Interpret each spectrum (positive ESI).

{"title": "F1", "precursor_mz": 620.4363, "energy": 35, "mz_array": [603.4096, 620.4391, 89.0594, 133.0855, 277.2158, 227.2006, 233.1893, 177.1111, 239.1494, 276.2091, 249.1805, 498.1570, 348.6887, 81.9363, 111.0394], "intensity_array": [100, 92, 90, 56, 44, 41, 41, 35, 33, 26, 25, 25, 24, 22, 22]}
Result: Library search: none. No formula scored well. Precursor loses NH3 to 603.4096. Small ions: 89.0594 C4H9O2+. RT = 864 s

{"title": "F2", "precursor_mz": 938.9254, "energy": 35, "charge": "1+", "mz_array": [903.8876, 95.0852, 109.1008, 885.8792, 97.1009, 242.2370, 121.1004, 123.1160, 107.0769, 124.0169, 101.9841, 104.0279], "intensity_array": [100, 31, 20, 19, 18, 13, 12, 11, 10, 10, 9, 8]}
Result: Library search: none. No formula scored well. Precursor loses H2O + NH3 to 903.8876. Small ions: 109.1008 C8H13+, 97.1009 C7H13+, 95.0852 C7H11+. RT = 864 s

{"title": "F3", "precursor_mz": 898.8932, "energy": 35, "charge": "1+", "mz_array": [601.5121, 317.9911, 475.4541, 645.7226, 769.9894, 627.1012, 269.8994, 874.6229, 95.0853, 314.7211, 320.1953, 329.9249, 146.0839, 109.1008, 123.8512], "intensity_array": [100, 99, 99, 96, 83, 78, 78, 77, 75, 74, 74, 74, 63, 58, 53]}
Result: Composition C60H116NO3+; not identified further. A better scan would help confirm this. Some main peaks are unassigned, so the spectrum may be mixed. RT = 865 s

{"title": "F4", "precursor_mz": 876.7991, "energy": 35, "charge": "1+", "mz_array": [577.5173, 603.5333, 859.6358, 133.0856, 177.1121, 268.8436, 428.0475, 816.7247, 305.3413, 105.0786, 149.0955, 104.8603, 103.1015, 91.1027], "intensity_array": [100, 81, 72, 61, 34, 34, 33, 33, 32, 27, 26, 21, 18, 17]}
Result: Best ion formula, uncertain: C55H106NO6+. Estimated probability 0.88. The spectrum may be mixed. RT = 866 s

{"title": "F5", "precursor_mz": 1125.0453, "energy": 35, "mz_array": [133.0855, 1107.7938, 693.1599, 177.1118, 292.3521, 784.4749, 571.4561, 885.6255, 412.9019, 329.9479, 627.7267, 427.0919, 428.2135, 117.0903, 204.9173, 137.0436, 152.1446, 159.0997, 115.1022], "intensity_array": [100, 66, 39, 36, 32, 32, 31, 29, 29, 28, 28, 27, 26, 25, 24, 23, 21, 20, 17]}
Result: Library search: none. No formula scored well. Small ions: 117.0903 C6H13O2+. RT = 866 s

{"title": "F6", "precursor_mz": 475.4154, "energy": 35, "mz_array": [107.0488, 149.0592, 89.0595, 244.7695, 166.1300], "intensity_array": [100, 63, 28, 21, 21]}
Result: Tentatively octadecyl 3-(3-tert-butyl-4-hydroxyphenyl)propanoate, CCCCCCCCCCCCCCCCCCOC(=O)CCc1ccc(O)c(C(C)(C)C)c1 or a related isomer (C31H54O3, [M+H]+). A better scan would help confirm this. Estimated probability 0.63. RT = 866 s.
Candidates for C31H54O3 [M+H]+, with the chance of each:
  0.63 octadecyl 3-(3-tert-butyl-4-hydroxyphenyl)propanoate, CCCCCCCCCCCCCCCCCCOC(=O)CCc1ccc(O)c(C(C)(C)C)c1
  0.03 tetradecyl 3-(3,5-ditert-butyl-4-hydroxyphenyl)propanoate, CCCCCCCCCCCCCCOC(=O)CCc1cc(C(C)(C)C)c(O)c(C(C)(C)C)c1
  0.34 something else

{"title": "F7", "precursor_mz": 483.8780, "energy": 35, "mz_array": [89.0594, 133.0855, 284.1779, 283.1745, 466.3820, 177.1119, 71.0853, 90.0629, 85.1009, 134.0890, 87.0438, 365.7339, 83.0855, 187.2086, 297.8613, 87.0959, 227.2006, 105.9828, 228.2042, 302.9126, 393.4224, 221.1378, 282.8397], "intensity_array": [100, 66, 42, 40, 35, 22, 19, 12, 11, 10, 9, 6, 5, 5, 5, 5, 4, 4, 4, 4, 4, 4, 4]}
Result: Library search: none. No formula scored well. Small ions: 89.0594 C4H9O2+, 85.1009 C6H13+, 71.0853 C5H11+. The spectrum may be mixed. RT = 868 s

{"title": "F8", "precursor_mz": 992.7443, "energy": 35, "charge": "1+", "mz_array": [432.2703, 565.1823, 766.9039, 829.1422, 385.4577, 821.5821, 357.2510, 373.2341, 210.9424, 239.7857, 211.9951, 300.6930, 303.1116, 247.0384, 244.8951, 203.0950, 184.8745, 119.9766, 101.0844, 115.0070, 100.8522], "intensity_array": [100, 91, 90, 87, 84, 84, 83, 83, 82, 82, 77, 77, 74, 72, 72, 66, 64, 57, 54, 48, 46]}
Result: Composition C50H106NO17+; not identified further. A better scan would help confirm this. Some main peaks are unassigned, so the spectrum may be mixed. RT = 868 s

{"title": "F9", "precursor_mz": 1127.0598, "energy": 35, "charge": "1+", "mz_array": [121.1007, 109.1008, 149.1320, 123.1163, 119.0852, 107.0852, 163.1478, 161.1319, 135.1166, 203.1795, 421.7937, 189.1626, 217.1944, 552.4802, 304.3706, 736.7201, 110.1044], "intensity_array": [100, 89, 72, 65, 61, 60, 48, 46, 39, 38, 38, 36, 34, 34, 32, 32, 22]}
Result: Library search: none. No formula scored well. Small ions: 149.1320 C11H17+, 121.1007 C9H13+, 109.1008 C8H13+. RT = 868 s

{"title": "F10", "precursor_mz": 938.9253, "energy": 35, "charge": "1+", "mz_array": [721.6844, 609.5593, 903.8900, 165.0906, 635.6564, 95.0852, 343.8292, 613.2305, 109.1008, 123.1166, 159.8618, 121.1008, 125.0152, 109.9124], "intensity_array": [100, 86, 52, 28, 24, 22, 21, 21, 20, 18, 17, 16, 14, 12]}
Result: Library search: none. No formula scored well. Small ions: 123.1166 C9H15+, 109.1008 C8H13+, 95.0852 C7H11+. RT = 868 s

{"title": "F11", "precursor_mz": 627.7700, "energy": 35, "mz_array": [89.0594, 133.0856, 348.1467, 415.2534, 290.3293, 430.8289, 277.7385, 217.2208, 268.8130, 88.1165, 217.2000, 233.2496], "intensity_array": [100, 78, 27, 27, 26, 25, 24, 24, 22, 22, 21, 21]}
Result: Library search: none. No formula scored well. Small ions: 89.0594 C4H9O2+. The spectrum may be mixed. RT = 868 s

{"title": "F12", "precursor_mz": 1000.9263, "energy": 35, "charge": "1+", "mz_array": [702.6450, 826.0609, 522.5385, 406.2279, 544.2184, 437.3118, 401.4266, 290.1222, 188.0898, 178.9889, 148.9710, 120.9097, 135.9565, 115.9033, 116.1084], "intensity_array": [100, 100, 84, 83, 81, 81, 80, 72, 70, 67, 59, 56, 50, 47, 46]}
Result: Best ion formula, uncertain: C64H122NO6+. A better scan would help confirm this. Some main peaks are unassigned, so the spectrum may be mixed. RT = 868 s

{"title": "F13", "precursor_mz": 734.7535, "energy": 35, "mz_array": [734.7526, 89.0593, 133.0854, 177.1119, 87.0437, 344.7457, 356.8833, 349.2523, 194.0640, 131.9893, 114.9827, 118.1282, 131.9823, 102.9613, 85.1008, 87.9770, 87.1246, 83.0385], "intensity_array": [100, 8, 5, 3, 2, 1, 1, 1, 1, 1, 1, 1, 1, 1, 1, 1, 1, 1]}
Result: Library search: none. No formula scored well. Small ions: 89.0593 C4H9O2+, 87.0437 C4H7O2+, 85.1008 C6H13+. The spectrum may be mixed. RT = 868 s

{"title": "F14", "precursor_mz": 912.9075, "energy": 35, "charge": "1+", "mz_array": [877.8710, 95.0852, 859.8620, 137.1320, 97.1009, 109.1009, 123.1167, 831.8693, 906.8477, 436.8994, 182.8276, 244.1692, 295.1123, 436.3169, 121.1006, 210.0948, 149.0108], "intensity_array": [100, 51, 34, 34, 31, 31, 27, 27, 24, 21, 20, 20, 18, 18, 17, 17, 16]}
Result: Best ion formula, uncertain: C61H118NO3+. Estimated probability 0.63. RT = 869 s

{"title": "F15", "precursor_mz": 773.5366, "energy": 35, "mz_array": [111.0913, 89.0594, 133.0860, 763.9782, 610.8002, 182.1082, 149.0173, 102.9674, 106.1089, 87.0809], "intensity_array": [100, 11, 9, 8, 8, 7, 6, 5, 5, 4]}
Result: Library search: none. No formula scored well. Small ions: 111.0913 C6H11N2+, 89.0594 C4H9O2+. The spectrum may be mixed. RT = 869 s

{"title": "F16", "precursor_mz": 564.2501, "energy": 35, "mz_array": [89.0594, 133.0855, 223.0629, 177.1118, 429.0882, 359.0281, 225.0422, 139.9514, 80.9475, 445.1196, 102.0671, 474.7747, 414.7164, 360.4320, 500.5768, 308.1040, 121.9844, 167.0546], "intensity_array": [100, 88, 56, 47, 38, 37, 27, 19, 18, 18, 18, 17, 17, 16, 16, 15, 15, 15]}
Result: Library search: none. No formula scored well. Small ions: 89.0594 C4H9O2+. The spectrum may be mixed. RT = 869 s

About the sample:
Sample origin: Homo sapiens
Mass spectrometer: Obitrap ID-X Tribrid
Run details: clinical group: deceased body donor; decomposition stage: Skeletonised; time: 219 days post-mortem; material: tibial bone; method: reversed-phase C18, positive ESI, lipidomics
Dataset: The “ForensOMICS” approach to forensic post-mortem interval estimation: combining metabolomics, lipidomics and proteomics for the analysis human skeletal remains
